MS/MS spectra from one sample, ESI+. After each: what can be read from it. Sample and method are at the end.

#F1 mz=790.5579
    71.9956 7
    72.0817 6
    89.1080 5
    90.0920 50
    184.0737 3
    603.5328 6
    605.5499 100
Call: Low-mass fragments fit 90.0920 C4H12NO+, 89.1080 C4H13N2+. No formula scored well. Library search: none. Retention time: 18.0 min.

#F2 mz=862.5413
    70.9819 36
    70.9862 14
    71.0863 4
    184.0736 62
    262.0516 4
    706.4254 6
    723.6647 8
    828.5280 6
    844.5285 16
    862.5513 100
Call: Neutral losses: H2O to 844.5285. Low-mass fragments fit 71.0863 C5H11+. No formula scored well. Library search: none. Retention time: 18.4 min.

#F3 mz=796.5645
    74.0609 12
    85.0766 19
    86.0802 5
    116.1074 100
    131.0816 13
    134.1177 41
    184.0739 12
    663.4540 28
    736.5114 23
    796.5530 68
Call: Low-mass fragments fit 134.1177 C6H16NO2+, 131.0816 C5H11N2O2+, 116.1074 C6H14NO+, 85.0766 C4H9N2+. No formula scored well. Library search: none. Retention time: 18.6 min.

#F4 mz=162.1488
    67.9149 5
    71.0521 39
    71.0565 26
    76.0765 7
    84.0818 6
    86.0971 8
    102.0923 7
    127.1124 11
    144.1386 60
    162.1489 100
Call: Neutral losses: H2O to 144.1386, H2O + NH3 to 127.1124. Low-mass fragments fit 144.1386 C8H18NO+, 86.0971 C5H12N+, 76.0765 C3H10NO+. No formula scored well. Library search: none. Retention time: 17.9 min.

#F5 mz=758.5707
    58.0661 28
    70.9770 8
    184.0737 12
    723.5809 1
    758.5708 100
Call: Ion C42H81NO8P+, likely [M+H]+ of C42H80NO8P; structure open. Retention time: 17.8 min.
Structure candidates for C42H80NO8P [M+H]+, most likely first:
- 0.09 PE-NMe(18:0/18:2(9Z,12Z)), CCCCCC=CCC=CCCCCCCCC(=O)OC(COC(=O)CCCCCCCCCCCCCCCCC)COP(=O)(O)OCCNC
- 0.04 PE-NMe(18:1(11Z)/18:1(11Z)), CCCCCCC=CCCCCCCCCCC(=O)OCC(COP(=O)(O)OCCNC)OC(=O)CCCCCCCCCC=CCCCCCC
- 0.04 PE-NMe(18:1(9Z)/18:1(11Z)), CCCCCCC=CCCCCCCCCCC(=O)OC(COC(=O)CCCCCCCC=CCCCCCCCC)COP(=O)(O)OCCNC
- 0.83 something else
Peak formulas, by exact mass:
- 58.0661 C3H8N+
- 758.5708 C42H81NO8P+ precursor

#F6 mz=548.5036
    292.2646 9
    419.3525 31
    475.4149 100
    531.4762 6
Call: Likely Irganox 1076, CCCCCCCCCCCCCCCCCCOC(=O)CCc1cc(C(C)(C)C)c(O)c(C(C)(C)C)c1 or a close isomer (C35H62O3, [M+NH4]+). Class: Fatty Acyls. Retention time: 18.6 min.
Structure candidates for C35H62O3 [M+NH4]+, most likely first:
- 0.74 Irganox 1076, CCCCCCCCCCCCCCCCCCOC(=O)CCc1cc(C(C)(C)C)c(O)c(C(C)(C)C)c1
- 0.03 octadecyl 3-(2,3-ditert-butyl-4-hydroxyphenyl)propanoate, CCCCCCCCCCCCCCCCCCOC(=O)CCc1ccc(O)c(C(C)(C)C)c1C(C)(C)C
- 0.23 something else
Peak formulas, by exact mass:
- 292.2646 C19H34NO+
- 419.3525 C27H47O3+
- 475.4149 C31H55O3+ (C4H11N lost)
- 531.4762 C35H63O3+ (NH3 lost)

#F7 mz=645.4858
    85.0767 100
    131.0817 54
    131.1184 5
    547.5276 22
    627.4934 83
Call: Low-mass fragments fit 131.0817 C5H11N2O2+, 85.0767 C4H9N2+. No formula scored well. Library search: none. Retention time: 18.5 min.

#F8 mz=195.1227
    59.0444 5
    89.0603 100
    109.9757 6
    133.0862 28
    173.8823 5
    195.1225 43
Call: Low-mass fragments fit 133.0862 C6H13O3+, 89.0603 C4H9O2+. Commonly read as 133.0862 (polyethylene glycol unit), 89.0603 (polyethylene glycol unit), though other structures fit. Formula candidates: C8H19O5+ (69% of fragment height). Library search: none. Retention time: 17.7 min.

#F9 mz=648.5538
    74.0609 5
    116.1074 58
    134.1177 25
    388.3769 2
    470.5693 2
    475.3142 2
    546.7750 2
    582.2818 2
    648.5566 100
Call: Low-mass fragments fit 134.1177 C6H16NO2+, 116.1074 C6H14NO+, 74.0609 C3H8NO+. No formula scored well. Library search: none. Retention time: 18.6 min.

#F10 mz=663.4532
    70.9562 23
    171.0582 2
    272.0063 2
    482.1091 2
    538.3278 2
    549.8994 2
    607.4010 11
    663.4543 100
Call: Best ion formula, uncertain: C42H64O4P+. A better scan would help confirm this. Retention time: 18.0 min.

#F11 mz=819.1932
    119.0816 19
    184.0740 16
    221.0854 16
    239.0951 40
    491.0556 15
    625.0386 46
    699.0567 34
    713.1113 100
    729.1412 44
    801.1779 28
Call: Neutral losses: H2O to 801.1779. Low-mass fragments fit 119.0816 C4H11N2O2+. No formula scored well. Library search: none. Retention time: 18.0 min.

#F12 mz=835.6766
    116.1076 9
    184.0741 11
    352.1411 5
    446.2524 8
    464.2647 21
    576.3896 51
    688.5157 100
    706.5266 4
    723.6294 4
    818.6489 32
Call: Neutral losses: NH3 to 818.6489. Low-mass fragments fit 116.1076 C6H14NO+. No formula scored well. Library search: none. Retention time: 18.5 min.

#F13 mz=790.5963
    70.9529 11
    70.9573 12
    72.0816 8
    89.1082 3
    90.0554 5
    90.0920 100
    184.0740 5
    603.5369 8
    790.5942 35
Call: Low-mass fragments fit 90.0920 C4H12NO+, 90.0554 C3H8NO2+. No formula scored well. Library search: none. Retention time: 17.8 min.

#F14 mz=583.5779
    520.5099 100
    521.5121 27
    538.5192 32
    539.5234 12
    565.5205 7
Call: Likely inorganic or metal-containing ion. Retention time: 18.4 min.

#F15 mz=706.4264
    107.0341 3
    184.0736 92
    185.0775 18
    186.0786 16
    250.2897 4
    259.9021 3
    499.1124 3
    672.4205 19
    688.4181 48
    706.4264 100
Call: Formula candidates: C35H61N3NaO10+ (72% of fragment height). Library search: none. Retention time: 18.4 min.

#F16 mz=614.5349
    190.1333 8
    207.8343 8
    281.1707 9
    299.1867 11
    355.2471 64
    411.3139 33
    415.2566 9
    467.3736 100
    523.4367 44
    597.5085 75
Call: Best ion formula, uncertain: C36H72NO6+. A better scan would help confirm this. Retention time: 17.9 min.

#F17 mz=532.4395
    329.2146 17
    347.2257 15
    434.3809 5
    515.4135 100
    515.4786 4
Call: Formula candidates: C30H62NO4S+ (67% of fragment height). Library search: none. Retention time: 18.4 min.

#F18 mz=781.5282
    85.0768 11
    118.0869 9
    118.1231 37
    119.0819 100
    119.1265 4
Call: Low-mass fragments fit 119.0819 C4H11N2O2+, 118.1231 C6H16NO+, 118.0869 C5H12NO2+, 85.0768 C4H9N2+. No formula scored well. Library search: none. Retention time: 18.6 min.

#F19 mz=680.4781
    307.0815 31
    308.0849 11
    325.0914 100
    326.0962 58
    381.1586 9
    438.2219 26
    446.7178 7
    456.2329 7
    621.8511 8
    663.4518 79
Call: Formula candidates: C35H70NO9S+ (67% of fragment height). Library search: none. Retention time: 18.0 min.

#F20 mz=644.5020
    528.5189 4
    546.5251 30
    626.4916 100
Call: Formula candidates: C36H71NO6P+ (85% of fragment height). Top candidate: [M+H]+ of C36H70NO6P. Under C36H71NO6P+: peaks explained: 626.4916 C36H69NO5P+, 546.5251 C36H68NO2+. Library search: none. Retention time: 17.9 min.

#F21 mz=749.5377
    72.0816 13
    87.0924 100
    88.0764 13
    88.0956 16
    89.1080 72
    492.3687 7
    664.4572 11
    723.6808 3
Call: Best ion formula, uncertain: C42H78KO8+. This ion alone may not settle the call. Some main peaks are unassigned, so the spectrum may be mixed. Retention time: 18.5 min.

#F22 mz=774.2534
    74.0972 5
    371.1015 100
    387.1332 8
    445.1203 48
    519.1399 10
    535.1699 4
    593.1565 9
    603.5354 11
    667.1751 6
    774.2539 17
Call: Likely siloxane background ion. A better scan would help confirm this. Retention time: 18.0 min.

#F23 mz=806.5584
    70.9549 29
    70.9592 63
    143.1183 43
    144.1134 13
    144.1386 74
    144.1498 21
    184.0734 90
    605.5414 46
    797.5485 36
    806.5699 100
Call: Low-mass fragments fit 144.1498 C7H18N3+, 144.1386 C8H18NO+, 144.1134 C6H14N3O+, 143.1183 C7H15N2O+. No formula scored well. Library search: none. Retention time: 18.5 min.

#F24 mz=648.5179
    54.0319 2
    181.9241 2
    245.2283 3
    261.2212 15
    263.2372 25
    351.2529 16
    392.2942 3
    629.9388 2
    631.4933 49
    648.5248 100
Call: Formula candidates: C37H71NNaO6+ (75% of fragment height). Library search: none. Retention time: 17.8 min.

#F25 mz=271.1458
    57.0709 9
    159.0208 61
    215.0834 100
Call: Ion C14H24O3P+, likely [M+H]+ of C14H23O3P; structure open. Class: Benzene and substituted derivatives. Retention time: 17.7 min.
Structure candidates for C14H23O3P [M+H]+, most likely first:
- 0.19 (2,4-ditert-butylphenyl) dihydrogen phosphite, CC(C)(C)c1ccc(OP(O)O)c(C(C)(C)C)c1
- 0.81 something else
Peak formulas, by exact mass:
- 57.0709 C4H9+
- 159.0208 C6H8O3P+
- 215.0834 C10H16O3P+ (C4H8 lost)

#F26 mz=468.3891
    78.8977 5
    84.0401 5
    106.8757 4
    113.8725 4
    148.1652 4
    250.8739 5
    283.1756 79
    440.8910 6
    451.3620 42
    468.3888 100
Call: Ion C24H54NO7+, likely [M+NH4]+ of C24H50O7; structure open. A better scan would help confirm this. Retention time: 17.7 min.
Structure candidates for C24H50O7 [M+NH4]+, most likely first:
- 0.26 Hexaethylene glycol monododecyl ether, CCCCCCCCCCCCOCCOCCOCCOCCOCCOCCO
- 0.05 CCCCCCCCCCC(C)OCCOCCOCCOCCOCCOCCO (in silico)
- 0.05 CC(C)CC(C)CC(CC(C)C)OCCOCCOCCOCCOCCOCCO
- 0.64 something else
Peak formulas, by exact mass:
- 283.1756 C12H27O7+
- 451.3620 C24H51O7+ (NH3 lost)
- 468.3888 C24H54NO7+ precursor

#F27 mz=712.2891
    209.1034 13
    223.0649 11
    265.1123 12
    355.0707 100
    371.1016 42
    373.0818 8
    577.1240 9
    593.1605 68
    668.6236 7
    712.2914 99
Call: Likely siloxane background ion. A better scan would help confirm this. Retention time: 18.5 min.

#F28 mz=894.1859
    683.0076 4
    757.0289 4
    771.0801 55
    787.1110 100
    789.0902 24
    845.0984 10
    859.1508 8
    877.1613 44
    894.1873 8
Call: Likely siloxane background ion. A better scan would help confirm this. Retention time: 17.9 min.

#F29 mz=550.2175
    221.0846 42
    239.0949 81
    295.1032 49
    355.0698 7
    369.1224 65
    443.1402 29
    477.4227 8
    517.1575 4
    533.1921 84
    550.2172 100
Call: Likely siloxane background ion. A better scan would help confirm this. Retention time: 18.5 min.

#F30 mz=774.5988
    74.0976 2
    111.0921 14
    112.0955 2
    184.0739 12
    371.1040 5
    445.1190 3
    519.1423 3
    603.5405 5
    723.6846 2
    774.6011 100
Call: Low-mass fragments fit 111.0921 C6H11N2+. No formula scored well. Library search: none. Retention time: 18.5 min.

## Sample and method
Acquired on: Q Exactive
Run type: standard
Material: lipid standard mix
Title: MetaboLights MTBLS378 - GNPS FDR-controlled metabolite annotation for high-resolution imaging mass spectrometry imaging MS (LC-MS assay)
Tags: GNPS Metabolomics MetaboLights
